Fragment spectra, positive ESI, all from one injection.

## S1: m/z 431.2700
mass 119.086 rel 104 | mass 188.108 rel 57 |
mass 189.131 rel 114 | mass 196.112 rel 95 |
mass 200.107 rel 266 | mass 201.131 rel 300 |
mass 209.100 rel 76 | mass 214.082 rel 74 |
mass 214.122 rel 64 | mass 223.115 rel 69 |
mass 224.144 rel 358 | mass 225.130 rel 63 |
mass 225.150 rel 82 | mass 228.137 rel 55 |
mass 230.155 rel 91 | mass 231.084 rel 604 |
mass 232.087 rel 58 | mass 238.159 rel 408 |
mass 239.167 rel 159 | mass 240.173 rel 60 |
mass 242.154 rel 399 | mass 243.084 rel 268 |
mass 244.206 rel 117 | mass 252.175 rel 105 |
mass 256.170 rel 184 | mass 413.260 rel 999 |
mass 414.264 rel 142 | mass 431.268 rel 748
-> Tentative composition C28H35N2O2+. It comes off at 186 s.
Assigned peaks: 119.086 C9H11+; 188.108 C12H14NO+; 196.112 C14H14N+; 200.107 C13H14NO+; 214.122 C14H16NO+; 224.144 C16H18N+; 228.137 C15H18NO+; 230.155 C15H20NO+; 238.159 C17H20N+; 239.167 C17H21N+•; 242.154 C16H20NO+; 244.206 C17H26N+; 252.175 C18H22N+; 256.170 C17H22NO+; 413.260 C28H33N2O+; 431.268 C28H35N2O2+ precursor

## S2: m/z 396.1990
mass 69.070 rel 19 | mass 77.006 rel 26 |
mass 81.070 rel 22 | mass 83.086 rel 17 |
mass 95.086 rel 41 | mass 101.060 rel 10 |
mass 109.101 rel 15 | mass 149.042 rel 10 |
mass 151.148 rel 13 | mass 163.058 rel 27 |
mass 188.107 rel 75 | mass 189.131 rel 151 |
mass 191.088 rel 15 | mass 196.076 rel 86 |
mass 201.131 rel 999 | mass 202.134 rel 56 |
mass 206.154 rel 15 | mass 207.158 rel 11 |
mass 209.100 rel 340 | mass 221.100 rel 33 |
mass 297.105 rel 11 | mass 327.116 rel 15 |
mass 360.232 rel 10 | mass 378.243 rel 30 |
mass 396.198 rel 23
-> Formula candidates: C24H30NO2S+ (score 0.76, explains 92%). Assuming C24H30NO2S+: fragments: 209.100 C12H17OS+, 201.131 C11H21OS+, 196.076 C13H10NO+, 189.131 C10H21OS+, 188.107 C12H14NO+, 95.086 C7H11+. It comes off at 181 s.

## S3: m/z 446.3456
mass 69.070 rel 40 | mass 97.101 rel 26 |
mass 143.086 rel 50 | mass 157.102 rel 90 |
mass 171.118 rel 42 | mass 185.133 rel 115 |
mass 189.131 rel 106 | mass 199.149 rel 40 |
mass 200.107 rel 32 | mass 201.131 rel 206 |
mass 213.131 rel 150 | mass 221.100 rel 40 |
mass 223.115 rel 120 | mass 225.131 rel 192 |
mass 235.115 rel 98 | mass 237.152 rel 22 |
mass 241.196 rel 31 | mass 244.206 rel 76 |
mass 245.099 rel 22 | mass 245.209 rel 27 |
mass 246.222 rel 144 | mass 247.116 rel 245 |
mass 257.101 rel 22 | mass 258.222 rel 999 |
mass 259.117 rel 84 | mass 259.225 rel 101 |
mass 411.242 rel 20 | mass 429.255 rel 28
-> Formula candidates: C28H48NOS+ (score 0.33, explains 91%). Fragments with one fitting formula: 157.102 C12H13+. It comes off at 186 s.

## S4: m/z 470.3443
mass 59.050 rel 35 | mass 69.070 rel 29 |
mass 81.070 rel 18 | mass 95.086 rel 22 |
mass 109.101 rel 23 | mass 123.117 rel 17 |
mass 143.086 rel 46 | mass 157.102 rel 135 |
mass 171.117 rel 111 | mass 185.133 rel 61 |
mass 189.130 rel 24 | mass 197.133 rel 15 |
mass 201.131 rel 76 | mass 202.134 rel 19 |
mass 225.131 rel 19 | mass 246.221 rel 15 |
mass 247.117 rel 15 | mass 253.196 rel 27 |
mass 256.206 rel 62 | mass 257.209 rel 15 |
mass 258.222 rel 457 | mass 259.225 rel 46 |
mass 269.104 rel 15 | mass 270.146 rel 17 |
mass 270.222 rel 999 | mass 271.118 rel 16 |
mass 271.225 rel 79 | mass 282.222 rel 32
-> Fragments with one fitting formula: 171.117 C13H15+, 157.102 C12H13+. It comes off at 182 s.

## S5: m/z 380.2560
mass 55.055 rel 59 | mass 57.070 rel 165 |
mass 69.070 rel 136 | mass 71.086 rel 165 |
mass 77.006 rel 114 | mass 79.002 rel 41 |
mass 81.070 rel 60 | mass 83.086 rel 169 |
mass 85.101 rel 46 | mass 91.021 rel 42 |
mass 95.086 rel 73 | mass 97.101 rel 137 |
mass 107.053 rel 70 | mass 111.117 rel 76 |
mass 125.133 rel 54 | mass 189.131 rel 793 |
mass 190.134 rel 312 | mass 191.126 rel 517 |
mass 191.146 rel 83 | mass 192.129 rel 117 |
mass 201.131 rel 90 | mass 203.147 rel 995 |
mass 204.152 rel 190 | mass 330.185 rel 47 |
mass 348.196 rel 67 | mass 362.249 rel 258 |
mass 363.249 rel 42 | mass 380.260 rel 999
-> Fragments with one fitting formula: 125.133 C9H17+, 111.117 C8H15+, 97.101 C7H13+, 95.086 C7H11+, 83.086 C6H11+, 81.070 C6H9+, 71.086 C5H11+, 69.070 C5H9+, 57.070 C4H9+, 55.055 C4H7+. It comes off at 189 s.

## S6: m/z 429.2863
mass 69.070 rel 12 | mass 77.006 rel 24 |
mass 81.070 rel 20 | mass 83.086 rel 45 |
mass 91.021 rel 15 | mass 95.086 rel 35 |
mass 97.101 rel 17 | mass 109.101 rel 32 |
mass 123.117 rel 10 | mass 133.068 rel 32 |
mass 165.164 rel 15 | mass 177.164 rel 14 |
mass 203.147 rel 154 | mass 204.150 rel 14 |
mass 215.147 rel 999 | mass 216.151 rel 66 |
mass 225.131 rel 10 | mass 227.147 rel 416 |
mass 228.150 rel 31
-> Possibly a dimer of the ion at 215.147. Formula candidates: C24H45O2S2+ (score 0.13, explains 100%). It comes off at 194 s.

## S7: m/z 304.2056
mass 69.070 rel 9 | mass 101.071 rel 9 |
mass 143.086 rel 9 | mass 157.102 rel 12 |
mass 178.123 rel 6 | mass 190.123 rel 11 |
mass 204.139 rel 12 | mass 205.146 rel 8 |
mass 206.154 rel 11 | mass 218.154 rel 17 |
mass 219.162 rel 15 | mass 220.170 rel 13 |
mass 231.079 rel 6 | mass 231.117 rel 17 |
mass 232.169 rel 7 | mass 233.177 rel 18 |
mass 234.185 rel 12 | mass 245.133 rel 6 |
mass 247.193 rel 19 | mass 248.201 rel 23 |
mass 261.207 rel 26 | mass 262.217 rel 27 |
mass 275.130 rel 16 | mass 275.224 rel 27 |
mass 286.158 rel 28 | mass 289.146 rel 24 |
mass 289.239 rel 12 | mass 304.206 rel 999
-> Composition C22H26N+; not identified further. Another ion of the same compound would help confirm this. It comes off at 190 s.

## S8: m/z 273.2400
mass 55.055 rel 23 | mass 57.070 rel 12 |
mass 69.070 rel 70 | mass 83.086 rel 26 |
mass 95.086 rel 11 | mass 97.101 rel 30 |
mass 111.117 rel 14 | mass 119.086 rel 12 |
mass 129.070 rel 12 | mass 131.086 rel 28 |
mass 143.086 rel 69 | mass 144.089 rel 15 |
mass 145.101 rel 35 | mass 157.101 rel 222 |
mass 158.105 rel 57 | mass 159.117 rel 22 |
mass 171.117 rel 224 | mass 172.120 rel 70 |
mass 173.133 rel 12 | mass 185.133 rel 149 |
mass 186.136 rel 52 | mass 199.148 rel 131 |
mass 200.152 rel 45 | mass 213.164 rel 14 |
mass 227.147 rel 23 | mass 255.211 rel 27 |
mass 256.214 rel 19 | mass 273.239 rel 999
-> Fragments with one fitting formula: 69.070 C5H9+, 57.070 C4H9+, 55.055 C4H7+. It comes off at 191 s.

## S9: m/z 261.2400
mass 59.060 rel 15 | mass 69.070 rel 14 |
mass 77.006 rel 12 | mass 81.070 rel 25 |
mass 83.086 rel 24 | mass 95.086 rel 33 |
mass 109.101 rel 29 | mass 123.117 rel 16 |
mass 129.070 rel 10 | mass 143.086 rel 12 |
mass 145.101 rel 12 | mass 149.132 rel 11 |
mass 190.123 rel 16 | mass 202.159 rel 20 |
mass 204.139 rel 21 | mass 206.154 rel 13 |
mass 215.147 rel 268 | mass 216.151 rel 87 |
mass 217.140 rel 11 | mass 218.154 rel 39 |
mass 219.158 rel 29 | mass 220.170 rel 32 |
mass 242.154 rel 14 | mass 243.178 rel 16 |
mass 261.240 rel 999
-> Fragments with one fitting formula: 59.060 C2H7N2+. It comes off at 194 s.

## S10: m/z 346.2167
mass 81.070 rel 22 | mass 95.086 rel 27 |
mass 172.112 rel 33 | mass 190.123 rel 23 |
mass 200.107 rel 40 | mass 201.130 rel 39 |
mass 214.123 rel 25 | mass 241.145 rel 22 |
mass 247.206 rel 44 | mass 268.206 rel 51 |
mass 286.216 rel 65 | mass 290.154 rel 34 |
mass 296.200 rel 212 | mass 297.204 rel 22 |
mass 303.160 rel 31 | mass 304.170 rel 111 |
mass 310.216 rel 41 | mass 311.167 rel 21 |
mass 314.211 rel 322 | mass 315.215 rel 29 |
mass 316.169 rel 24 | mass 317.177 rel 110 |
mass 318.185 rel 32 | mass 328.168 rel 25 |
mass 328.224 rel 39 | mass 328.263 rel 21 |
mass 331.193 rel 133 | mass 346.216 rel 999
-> Tentative composition C24H28NO+. It comes off at 182 s.
Assigned peaks: 81.070 C6H9+; 95.086 C7H11+; 172.112 C12H14N+; 190.123 C12H16NO+; 200.107 C13H14NO+; 214.123 C14H16NO+; 290.154 C20H20NO+; 296.200 C20H26NO+; 304.170 C21H22NO+; 316.169 C22H22NO+; 317.177 C22H23NO+•; 318.185 C22H24NO+; 331.193 C23H25NO+•; 346.216 C24H28NO+ precursor

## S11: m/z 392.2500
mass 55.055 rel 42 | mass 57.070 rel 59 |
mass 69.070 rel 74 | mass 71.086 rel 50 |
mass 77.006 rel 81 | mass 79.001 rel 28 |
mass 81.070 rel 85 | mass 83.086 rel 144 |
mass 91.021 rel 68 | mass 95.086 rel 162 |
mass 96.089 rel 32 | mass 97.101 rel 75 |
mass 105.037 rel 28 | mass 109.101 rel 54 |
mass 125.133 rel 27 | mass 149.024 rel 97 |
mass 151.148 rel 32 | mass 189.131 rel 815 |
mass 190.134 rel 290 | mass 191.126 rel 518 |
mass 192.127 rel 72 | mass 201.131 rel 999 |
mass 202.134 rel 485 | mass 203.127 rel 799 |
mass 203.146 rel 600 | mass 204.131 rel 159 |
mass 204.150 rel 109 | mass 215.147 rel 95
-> Fragments with one fitting formula: 109.101 C8H13+, 97.101 C7H13+, 95.086 C7H11+, 83.086 C6H11+, 81.070 C6H9+, 71.086 C5H11+, 69.070 C5H9+, 57.070 C4H9+. It comes off at 184 s.

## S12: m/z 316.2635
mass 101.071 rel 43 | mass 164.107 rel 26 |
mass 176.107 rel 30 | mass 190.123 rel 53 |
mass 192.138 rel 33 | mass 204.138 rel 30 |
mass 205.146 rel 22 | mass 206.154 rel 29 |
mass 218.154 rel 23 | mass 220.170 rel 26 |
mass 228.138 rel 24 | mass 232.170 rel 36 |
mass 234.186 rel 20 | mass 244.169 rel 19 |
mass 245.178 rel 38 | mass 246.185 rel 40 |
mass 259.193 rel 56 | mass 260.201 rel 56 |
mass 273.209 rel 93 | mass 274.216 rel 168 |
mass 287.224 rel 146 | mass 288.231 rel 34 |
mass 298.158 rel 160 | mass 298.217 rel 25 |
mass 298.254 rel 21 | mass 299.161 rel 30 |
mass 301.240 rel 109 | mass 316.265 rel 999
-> Ion C21H34NO+, likely [M+H]+ of C21H33NO; structure open. It comes off at 193 s.
Assigned peaks: 164.107 C10H14NO+; 176.107 C11H14NO+; 190.123 C12H16NO+; 192.138 C12H18NO+; 204.138 C13H18NO+; 205.146 C13H19NO+•; 206.154 C13H20NO+; 218.154 C14H20NO+; 220.170 C14H22NO+; 232.170 C15H22NO+; 234.186 C15H24NO+; 244.169 C16H22NO+; 245.178 C16H23NO+•; 246.185 C16H24NO+; 259.193 C17H25NO+•; 260.201 C17H26NO+; 273.209 C18H27NO+•; 274.216 C18H28NO+; 287.224 C19H29NO+•; 288.231 C19H30NO+; 298.254 C21H32N+; 301.240 C20H31NO+•; 316.265 C21H34NO+ precursor

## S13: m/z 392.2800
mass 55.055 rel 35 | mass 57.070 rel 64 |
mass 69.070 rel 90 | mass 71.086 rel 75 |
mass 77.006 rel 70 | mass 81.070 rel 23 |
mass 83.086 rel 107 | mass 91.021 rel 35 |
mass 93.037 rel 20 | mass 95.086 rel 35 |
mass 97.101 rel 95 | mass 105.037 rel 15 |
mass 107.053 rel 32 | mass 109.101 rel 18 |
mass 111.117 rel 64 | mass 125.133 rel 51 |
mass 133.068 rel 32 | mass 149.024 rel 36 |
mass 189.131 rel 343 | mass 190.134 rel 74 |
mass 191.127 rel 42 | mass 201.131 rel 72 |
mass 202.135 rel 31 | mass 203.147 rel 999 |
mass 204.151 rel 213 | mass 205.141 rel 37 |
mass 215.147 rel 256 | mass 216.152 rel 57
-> Tentative composition C23H38NO4+. Some main peaks are unassigned, so the spectrum may be mixed. It comes off at 189 s.

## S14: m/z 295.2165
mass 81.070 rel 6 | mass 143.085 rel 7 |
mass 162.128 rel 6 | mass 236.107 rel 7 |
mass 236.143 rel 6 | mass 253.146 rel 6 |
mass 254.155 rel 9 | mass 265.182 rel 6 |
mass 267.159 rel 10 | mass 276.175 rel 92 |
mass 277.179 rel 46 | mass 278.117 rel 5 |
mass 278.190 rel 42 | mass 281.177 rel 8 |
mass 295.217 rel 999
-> Neutral losses: NH3 to 278.190. Fragments with one fitting formula: 162.128 C11H16N+, 143.085 C11H11+, 81.070 C6H9+. It comes off at 189 s.

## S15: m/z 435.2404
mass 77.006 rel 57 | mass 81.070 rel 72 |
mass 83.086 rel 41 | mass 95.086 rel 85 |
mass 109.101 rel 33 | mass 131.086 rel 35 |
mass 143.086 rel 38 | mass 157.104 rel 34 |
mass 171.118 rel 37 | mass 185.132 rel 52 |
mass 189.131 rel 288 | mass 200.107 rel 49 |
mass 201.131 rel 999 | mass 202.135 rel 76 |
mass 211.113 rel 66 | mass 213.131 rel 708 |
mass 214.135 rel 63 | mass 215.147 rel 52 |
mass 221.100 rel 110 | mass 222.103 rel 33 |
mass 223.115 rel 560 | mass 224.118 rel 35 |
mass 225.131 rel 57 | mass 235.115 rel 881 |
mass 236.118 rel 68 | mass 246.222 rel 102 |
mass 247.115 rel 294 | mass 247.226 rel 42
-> Fragments with one fitting formula: 95.086 C7H11+, 81.070 C6H9+. It comes off at 184 s.

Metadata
Source given for the study: environmental samples
Mass spectrometer: Q Exactive
Preparation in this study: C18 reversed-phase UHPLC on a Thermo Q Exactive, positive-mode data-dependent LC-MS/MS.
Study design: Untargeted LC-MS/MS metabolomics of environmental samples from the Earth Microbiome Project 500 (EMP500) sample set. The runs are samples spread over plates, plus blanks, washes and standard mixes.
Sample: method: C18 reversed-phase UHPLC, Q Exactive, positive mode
Dataset: EMP 500 Metabolomics
Tags: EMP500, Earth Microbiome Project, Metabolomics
